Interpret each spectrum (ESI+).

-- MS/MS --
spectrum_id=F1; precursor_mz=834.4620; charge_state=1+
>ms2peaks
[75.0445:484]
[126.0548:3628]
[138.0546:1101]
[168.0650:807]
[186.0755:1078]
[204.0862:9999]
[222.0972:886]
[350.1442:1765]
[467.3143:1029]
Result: Tentative composition C44H68NO14+. (p = 0.81). Elutes at 5.6 min.
Peak assignments: 467.3143 C30H43O4+; 350.1442 C14H24NO9+; 222.0972 C8H16NO6+; 204.0862 C8H14NO5+; 186.0755 C8H12NO4+; 168.0650 C8H10NO3+; 138.0546 C7H8NO2+; 126.0548 C6H8NO2+; 75.0445 C3H7O2+

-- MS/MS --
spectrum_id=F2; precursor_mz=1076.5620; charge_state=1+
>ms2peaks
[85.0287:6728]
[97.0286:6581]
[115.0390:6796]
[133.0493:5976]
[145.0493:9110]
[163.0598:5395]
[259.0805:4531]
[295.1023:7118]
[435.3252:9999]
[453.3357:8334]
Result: Tentatively CC12CCC3(COC1=O)C(O)CC1(C)C(=CCC4C5(C)CCC(OC6OCC(OC7OC(CO)C(O)C(O)C7OC7OCC(O)C(O)C7O)C(O)C6OC6OC(CO)C(O)C(O)C6O)C(C)(C)C5CCC41C)C3C2 or a related isomer (C52H82O22, [M+NH4]+). (p = 0.51). Elutes at 5.6 min.
Peak assignments: 453.3357 C30H45O3+; 435.3252 C30H43O2+; 295.1023 C11H19O9+; 259.0805 C11H15O7+; 163.0598 C6H11O5+; 145.0493 C6H9O4+; 133.0493 C5H9O4+; 115.0390 C5H7O3+; 97.0286 C5H5O2+; 85.0287 C4H5O2+

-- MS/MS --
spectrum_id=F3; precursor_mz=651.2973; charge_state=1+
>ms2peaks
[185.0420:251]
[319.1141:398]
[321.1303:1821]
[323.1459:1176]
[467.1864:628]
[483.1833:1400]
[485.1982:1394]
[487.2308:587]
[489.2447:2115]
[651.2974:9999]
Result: C31H48NaO13+; most likely C31H48O13 as [M+Na]+. No structure assigned. (p = 0.88). Elutes at 5.6 min.
Peak assignments: 651.2974 precursor; 489.2447 C25H38NaO8+; 487.2308 C25H36NaO8+; 485.1982 C21H34NaO11+; 467.1864 C21H32NaO10+; 323.1459 C15H24NaO6+; 321.1303 C15H22NaO6+; 319.1141 C15H20NaO6+; 185.0420 C6H10NaO5+

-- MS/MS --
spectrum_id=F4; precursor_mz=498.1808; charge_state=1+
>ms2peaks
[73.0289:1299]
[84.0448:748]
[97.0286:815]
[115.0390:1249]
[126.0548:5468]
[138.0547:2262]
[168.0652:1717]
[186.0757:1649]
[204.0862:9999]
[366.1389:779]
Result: C19H32NO14+; most likely C19H33NO15 as [M+H-H2O]+. No structure assigned. (p = 0.83). Elutes at 5.6 min.
Chance of each structure for C19H33NO15 [M+H-H2O]+: CC(=O)NC1C(O)OC(CO)C(OC2OC(CO)C(O)C(O)C2OC2OCC(O)C(O)C2O)C1O (10%); other (90%)
Peak assignments: 366.1389 C14H24NO10+; 204.0862 C8H14NO5+; 186.0757 C8H12NO4+; 168.0652 C8H10NO3+; 138.0547 C7H8NO2+; 126.0548 C6H8NO2+; 115.0390 C5H7O3+; 97.0286 C5H5O2+; 84.0448 C4H6NO+; 73.0289 C3H5O2+

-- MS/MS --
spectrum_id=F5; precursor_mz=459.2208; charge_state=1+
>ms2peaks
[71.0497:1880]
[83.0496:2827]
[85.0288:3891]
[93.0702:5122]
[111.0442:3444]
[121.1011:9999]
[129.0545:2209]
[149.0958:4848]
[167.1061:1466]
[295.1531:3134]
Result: Tentative composition C22H35O10+. This ion alone may not settle the call. (p = 0.53). Elutes at 5.6 min.
Peak assignments: 295.1531 C16H23O5+; 167.1061 C10H15O2+; 149.0958 C10H13O+; 129.0545 C6H9O3+; 121.1011 C9H13+; 111.0442 C6H7O2+; 93.0702 C7H9+; 85.0288 C4H5O2+; 83.0496 C5H7O+; 71.0497 C4H7O+

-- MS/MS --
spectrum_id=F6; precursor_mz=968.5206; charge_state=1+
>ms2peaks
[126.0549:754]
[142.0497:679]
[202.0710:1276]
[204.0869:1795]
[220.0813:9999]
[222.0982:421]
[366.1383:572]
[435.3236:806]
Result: C49H78NO18+; most likely C49H77NO18 as [M+H]+. No structure assigned. A better scan would help confirm this. (p = 0.81). Elutes at 5.6 min.
Peak assignments: 435.3236 C30H43O2+; 366.1383 C14H24NO10+; 220.0813 C8H14NO6+; 204.0869 C8H14NO5+; 202.0710 C8H12NO5+; 142.0497 C6H8NO3+; 126.0549 C6H8NO2+

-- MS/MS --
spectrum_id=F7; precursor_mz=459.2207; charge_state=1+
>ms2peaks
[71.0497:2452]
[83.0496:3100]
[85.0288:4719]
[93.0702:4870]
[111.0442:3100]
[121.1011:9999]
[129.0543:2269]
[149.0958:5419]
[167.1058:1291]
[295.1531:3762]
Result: Fragments with one fitting formula: 121.1011 C9H13+, 111.0442 C6H7O2+, 93.0702 C7H9+, 85.0288 C4H5O2+, 83.0496 C5H7O+, 71.0497 C4H7O+. Formula candidates: C22H35O10+, score 0.34. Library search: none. Elutes at 5.6 min.

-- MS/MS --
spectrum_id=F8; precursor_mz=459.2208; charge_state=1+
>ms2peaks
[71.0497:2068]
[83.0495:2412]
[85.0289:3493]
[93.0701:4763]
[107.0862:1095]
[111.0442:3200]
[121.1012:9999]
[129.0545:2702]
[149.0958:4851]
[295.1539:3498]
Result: Tentative composition C22H35O10+. A better scan would help confirm this. (p = 0.67). Elutes at 5.6 min.
Chance of each structure for C22H34O10 [M+H]+: CC1=CC(=O)CC(C)(C)C1CCC(C)OC1OC(COC(=O)CC(=O)O)C(O)C(O)C1O (19%); other (81%)
Peak assignments: 295.1539 C16H23O5+; 149.0958 C10H13O+; 129.0545 C6H9O3+; 121.1012 C9H13+; 111.0442 C6H7O2+; 107.0862 C8H11+; 93.0701 C7H9+; 85.0289 C4H5O2+; 83.0495 C5H7O+; 71.0497 C4H7O+

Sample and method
Source: Albizia julibrissin
MS platform: Orbitrap Fusion
Study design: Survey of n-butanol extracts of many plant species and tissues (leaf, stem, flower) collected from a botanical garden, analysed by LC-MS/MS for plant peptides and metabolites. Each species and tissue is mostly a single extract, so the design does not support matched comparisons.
Material: stem
Setting: botanical garden, adult live plants
Data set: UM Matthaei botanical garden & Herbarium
